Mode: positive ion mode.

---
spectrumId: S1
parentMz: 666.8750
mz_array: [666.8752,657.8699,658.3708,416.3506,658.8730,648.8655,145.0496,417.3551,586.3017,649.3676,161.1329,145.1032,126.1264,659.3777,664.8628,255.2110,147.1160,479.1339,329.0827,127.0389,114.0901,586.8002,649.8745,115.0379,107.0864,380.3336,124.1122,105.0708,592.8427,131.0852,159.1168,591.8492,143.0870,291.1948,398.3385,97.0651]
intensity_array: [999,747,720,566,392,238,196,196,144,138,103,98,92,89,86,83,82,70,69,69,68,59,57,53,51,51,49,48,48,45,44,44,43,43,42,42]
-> Precursor loses H2O to 648.8655. Small ions: 159.1168 C12H15+, 131.0852 C10H11+, 126.1264 C8H16N+, 124.1122 C8H14N+, 107.0864 C8H11+, 105.0708 C8H9+. Formula: undetermined. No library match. It comes off at 4.9 min.

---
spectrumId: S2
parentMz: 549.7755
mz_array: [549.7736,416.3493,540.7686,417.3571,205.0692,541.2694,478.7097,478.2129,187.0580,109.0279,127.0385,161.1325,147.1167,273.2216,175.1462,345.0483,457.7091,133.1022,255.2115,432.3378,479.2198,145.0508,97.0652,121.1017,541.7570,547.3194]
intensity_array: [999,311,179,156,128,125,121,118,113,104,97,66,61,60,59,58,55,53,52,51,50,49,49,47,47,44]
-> Small ions: 133.1022 C10H13+, 121.1017 C9H13+. Formula: undetermined. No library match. It comes off at 3.7 min.

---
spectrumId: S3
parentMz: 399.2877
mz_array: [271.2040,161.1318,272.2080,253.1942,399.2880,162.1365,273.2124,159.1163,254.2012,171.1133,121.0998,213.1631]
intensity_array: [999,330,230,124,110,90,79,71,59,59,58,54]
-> Tentative composition C26H39O3+. Likely class: Steroids and steroid derivatives. Confidence 0.65. It comes off at 5.2 min.
Peak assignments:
121.0998: C9H13+
159.1163: C12H15+
213.1631: C16H21+
253.1942: C19H25+
271.2040: C19H27O+
399.2880: C26H39O3+ precursor
Structure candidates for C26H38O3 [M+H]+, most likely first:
0.22 Testosterone hexahydrobenzoate, CC12CCC(=O)C=C1CCC1C2CCC2(C)C(OC(=O)C3CCCCC3)CCC12
0.78 something else

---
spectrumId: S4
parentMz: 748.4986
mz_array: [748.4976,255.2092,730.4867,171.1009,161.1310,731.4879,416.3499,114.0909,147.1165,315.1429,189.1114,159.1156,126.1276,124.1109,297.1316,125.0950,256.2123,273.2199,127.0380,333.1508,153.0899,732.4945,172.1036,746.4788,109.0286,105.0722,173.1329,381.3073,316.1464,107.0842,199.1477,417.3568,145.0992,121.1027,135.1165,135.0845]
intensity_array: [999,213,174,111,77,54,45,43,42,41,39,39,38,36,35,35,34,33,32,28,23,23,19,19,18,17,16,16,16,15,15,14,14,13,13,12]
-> Tentative composition C42H70NO10+. Confidence 0.70. It comes off at 4.0 min.
Peak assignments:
107.0842: C8H11+
109.0286: C6H5O2+
114.0909: C6H12NO+
124.1109: C8H14N+
125.0950: C8H13O+
126.1276: C8H16N+
127.0380: C6H7O3+
135.1165: C10H15+
153.0899: C9H13O2+
159.1156: C12H15+
171.1009: C9H15O3+
173.1329: C13H17+
189.1114: C9H17O4+
199.1477: C15H19+
273.2199: C19H29O+
297.1316: C15H21O6+
315.1429: C15H23O7+
416.3499: C27H46NO2+
417.3568: C24H49O5+
730.4867: C42H68NO9+ loss of H2O
748.4976: C42H70NO10+ precursor

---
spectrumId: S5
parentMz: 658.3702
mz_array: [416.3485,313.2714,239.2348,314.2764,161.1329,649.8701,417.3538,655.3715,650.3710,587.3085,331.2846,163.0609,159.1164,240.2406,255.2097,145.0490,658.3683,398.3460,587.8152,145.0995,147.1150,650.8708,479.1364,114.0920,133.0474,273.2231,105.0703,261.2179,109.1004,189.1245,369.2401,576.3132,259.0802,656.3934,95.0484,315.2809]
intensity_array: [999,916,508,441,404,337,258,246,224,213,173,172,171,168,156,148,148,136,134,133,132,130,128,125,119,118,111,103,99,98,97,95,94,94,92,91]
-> Small ions: 159.1164 C12H15+, 114.0920 C6H12NO+, 105.0703 C8H9+. Formula: undetermined. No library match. It comes off at 5.5 min.

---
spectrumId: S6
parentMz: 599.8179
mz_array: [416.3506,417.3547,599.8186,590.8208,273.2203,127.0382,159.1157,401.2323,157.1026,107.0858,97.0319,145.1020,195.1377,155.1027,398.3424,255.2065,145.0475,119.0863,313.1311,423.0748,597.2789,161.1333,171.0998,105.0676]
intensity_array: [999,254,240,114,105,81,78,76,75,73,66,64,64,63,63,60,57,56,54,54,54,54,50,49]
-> Small ions: 145.1020 C11H13+, 119.0863 C9H11+, 107.0858 C8H11+. Formula: undetermined. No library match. It comes off at 4.0 min.

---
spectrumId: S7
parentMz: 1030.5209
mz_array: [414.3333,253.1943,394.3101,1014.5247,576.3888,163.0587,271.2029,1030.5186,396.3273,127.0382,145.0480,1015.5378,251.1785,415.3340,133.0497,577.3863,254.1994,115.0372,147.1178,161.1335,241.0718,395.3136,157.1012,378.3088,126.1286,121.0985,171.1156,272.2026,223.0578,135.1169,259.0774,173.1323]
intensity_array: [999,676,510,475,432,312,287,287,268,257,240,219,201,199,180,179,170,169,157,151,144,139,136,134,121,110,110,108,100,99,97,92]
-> Tentative composition C50H80NO21+. Confidence 0.79. It comes off at 3.4 min.
Peak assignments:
126.1286: C8H16N+
127.0382: C6H7O3+
133.0497: C5H9O4+
135.1169: C10H15+
145.0480: C6H9O4+
157.1012: C12H13+
163.0587: C6H11O5+
171.1156: C13H15+
173.1323: C13H17+
241.0718: C11H13O6+
251.1785: C19H23+
253.1943: C19H25+
272.2026: C18H26NO+
394.3101: C27H40NO+
396.3273: C27H42NO+
576.3888: C33H54NO7+
577.3863: C37H53O5+
1030.5186: C50H80NO21+ precursor

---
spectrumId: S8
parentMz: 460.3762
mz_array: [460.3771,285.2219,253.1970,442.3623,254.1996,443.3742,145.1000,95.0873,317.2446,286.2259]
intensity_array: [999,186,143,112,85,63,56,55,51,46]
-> Tentative composition C29H50NO3+. It comes off at 5.3 min.

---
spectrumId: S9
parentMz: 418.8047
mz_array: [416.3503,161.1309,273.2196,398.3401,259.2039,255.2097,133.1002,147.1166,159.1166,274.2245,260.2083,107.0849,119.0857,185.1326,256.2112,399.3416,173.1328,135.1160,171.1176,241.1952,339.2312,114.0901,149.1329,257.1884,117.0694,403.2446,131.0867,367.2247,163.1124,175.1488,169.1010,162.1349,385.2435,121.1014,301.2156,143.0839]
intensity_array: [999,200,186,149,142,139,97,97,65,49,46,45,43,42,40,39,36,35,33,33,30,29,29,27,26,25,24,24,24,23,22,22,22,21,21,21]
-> Small ions: 159.1166 C12H15+. Formula: undetermined. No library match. It comes off at 4.9 min.

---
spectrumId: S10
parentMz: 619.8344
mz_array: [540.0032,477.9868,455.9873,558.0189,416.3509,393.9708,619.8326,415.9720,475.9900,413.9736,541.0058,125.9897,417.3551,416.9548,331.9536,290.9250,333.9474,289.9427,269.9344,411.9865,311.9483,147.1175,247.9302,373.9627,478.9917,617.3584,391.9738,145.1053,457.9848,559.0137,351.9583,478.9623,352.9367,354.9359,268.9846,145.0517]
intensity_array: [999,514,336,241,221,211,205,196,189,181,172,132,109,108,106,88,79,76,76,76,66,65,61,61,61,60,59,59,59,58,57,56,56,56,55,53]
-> Reads as inorganic or metal-containing ion. Confidence 0.80. It comes off at 4.2 min.

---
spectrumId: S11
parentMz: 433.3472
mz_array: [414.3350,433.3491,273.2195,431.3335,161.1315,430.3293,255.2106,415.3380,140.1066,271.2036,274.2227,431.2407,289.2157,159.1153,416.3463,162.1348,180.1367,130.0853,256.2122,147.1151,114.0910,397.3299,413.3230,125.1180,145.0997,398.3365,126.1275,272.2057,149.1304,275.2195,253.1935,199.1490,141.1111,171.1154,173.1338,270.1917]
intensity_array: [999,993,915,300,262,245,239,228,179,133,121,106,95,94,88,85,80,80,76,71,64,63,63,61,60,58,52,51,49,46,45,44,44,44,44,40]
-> C27H46NO3+; most likely C27H45NO3 as [M+H]+. No structure assigned. Likely class: Steroids and steroid derivatives. What was isolated is the M+1 isotope of that ion. Confidence 0.87. It comes off at 3.7 min.

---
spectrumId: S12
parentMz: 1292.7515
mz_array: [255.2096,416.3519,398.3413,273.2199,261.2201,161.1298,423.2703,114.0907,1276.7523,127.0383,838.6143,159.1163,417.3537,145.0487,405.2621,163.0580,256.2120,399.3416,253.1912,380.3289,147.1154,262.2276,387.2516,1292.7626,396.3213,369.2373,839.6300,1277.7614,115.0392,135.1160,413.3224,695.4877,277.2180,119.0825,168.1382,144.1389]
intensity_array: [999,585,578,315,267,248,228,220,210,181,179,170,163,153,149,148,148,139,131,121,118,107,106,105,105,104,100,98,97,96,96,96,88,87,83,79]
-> Small ions: 159.1163 C12H15+, 144.1389 C8H18NO+, 115.0392 C5H7O3+. Formula: undetermined. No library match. It comes off at 5.5 min.

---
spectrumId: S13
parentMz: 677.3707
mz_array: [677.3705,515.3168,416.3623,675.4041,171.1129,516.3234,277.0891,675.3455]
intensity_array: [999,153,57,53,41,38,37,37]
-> Tentative composition C31H58NaO14+. It comes off at 5.6 min.
Peak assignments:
515.3168: C25H48NaO9+
677.3705: C31H58NaO14+ precursor

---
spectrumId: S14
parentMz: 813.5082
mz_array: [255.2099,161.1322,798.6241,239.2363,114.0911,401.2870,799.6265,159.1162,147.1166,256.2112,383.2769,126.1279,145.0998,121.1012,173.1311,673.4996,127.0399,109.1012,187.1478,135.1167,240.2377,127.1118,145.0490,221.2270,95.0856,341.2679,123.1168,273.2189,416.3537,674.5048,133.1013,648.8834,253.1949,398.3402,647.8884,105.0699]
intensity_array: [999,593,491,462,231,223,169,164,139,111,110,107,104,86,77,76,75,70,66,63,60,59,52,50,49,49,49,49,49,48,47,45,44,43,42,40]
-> Small ions: 135.1167 C10H15+, 126.1279 C8H16N+, 121.1012 C9H13+, 109.1012 C8H13+. Formula: undetermined. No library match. It comes off at 5.9 min.

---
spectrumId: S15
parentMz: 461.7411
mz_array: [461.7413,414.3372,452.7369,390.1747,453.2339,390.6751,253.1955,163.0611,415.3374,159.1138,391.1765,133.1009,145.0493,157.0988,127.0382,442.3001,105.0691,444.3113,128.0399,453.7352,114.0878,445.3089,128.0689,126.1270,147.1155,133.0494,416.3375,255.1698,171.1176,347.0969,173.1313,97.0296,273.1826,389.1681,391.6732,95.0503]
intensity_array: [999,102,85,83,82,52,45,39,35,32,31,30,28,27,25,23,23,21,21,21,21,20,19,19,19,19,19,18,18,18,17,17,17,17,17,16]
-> Small ions: 171.1176 C13H15+, 133.1009 C10H13+, 126.1270 C8H16N+, 97.0296 C5H5O2+, 95.0503 C6H7O+. Formula: undetermined. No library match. It comes off at 3.4 min.

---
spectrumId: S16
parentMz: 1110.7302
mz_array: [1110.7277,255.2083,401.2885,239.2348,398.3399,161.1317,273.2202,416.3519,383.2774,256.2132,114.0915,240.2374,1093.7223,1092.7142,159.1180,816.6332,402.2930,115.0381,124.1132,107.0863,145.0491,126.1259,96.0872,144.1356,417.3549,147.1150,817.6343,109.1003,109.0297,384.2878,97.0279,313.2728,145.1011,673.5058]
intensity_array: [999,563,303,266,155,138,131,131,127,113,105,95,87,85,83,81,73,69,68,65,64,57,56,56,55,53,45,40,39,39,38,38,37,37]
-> Precursor loses H2O to 1092.7142. Small ions: 145.1011 C11H13+, 124.1132 C8H14N+, 107.0863 C8H11+. Formula: undetermined. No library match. It comes off at 5.9 min.

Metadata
Source: Solanum lycopersicum
MS platform: maXis
Run details: method: maXis QTOF, C18, positive mode; material: dead petiole
Dataset: 3D Nightshade MaXis
MassIVE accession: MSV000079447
